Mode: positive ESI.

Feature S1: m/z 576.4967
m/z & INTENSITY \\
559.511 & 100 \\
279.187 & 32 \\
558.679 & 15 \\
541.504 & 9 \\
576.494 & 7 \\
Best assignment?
Tentative composition C36H66NO4+. A better scan would help confirm this. Much of the strong signal is not assigned to this ion. It comes off at 12.7 min.

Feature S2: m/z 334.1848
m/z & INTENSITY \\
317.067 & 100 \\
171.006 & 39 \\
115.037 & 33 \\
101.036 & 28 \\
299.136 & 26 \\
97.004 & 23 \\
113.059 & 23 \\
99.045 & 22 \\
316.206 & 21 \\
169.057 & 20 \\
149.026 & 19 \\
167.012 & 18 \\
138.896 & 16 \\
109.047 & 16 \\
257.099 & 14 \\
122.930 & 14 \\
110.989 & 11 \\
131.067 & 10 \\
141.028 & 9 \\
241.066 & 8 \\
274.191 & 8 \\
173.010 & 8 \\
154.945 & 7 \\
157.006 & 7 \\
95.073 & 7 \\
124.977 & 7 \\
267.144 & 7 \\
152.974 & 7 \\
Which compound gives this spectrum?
The ion is C15H28NO7+. A better scan would help confirm this. Much of the strong signal is not assigned to this ion. It comes off at 12.6 min.

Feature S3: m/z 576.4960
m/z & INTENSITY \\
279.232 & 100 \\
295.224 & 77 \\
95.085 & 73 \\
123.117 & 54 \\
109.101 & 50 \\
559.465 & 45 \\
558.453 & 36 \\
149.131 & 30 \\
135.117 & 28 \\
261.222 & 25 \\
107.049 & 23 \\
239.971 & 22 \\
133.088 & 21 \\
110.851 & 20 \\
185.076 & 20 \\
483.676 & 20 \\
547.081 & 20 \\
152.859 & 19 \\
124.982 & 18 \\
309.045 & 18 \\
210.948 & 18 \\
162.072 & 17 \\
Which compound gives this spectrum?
Tentative composition C36H66NO4+. It comes off at 12.5 min.

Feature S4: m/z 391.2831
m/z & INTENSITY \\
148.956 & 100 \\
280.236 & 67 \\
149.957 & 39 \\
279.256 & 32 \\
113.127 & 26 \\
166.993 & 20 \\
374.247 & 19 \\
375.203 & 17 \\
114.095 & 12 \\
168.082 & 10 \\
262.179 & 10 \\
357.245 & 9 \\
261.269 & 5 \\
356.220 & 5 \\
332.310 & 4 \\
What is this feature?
The ion is C24H39O4+. A better scan would help confirm this. Much of the strong signal is not assigned to this ion. It comes off at 12.6 min.

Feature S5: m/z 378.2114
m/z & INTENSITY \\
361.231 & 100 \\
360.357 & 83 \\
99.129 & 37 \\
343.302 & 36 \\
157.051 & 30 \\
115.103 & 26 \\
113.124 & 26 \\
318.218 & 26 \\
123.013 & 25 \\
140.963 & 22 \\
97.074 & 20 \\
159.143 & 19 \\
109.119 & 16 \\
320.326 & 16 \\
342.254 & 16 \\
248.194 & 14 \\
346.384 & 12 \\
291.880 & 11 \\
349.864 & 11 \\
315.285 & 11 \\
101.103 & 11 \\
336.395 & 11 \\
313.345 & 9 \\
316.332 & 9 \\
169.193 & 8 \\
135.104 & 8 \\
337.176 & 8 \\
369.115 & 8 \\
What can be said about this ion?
Tentative composition C17H32NO8+. A better scan would help confirm this. Much of the strong signal is not assigned to this ion. It comes off at 12.7 min.

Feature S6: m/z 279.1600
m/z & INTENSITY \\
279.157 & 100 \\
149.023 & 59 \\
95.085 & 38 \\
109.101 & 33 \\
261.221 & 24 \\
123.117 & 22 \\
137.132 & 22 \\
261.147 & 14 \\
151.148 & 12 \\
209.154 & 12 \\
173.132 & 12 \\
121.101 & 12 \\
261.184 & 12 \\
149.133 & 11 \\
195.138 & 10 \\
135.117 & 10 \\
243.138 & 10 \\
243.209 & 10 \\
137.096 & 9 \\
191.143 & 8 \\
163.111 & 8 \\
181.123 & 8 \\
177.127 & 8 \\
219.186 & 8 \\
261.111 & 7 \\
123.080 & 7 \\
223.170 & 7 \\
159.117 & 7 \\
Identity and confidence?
Small ions: 173.132 C13H17+, 163.111 C11H15O+, 159.117 C12H15+, 151.148 C11H19+, 137.132 C10H17+, 137.096 C9H13O+, 135.117 C10H15+, 123.117 C9H15+, 123.080 C8H11O+, 121.101 C9H13+, 109.101 C8H13+, 95.085 C7H11+. It comes off at 12.7 min.

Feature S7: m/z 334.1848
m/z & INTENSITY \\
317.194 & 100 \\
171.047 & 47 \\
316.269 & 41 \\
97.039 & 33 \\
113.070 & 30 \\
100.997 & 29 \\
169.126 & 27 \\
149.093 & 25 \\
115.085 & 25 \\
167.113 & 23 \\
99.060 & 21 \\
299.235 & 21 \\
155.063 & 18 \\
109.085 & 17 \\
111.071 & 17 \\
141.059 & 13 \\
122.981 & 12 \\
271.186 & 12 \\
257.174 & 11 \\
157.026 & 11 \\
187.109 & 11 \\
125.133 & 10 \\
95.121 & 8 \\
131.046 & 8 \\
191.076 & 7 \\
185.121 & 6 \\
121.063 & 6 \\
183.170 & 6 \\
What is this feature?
Small ions: 113.070 C5H9N2O+, 97.039 C4H5N2O+. It comes off at 12.8 min.

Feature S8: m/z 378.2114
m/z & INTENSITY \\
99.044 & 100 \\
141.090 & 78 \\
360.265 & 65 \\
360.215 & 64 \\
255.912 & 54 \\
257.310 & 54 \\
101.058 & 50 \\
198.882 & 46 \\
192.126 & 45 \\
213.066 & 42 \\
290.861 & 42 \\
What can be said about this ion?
Tentative composition C17H32NO8+. A better scan would help confirm this. It comes off at 12.7 min.

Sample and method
Species: Homo sapiens
Acquired on: LTQ Velos ETD
Method: LC-MS/MS lipidomics positive mode
Material: blood plasma
Clinical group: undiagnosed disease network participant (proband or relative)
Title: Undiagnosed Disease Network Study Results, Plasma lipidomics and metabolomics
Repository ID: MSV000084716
